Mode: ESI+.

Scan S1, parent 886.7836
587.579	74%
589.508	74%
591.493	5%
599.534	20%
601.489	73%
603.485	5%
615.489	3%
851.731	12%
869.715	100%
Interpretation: Best ion formula, uncertain: C56H104NO6+. Eluted at 1640 s.

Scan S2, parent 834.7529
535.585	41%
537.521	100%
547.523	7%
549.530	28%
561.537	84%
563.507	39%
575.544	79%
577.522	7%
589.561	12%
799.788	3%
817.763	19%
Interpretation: Best ion formula, uncertain: C52H100NO6+. Eluted at 1639 s.

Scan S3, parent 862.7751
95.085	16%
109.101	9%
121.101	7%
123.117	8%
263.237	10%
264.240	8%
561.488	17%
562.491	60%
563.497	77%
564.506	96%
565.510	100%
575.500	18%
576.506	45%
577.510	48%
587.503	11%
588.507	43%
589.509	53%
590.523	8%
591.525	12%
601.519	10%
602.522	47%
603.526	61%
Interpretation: Best ion formula, uncertain: C54H102NO6+. What was isolated is the M+2 isotope of that ion. Eluted at 1641 s.

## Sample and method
Organism: Homo sapiens
Extract: modified Folch chloroform/methanol
Material: plasma
Method: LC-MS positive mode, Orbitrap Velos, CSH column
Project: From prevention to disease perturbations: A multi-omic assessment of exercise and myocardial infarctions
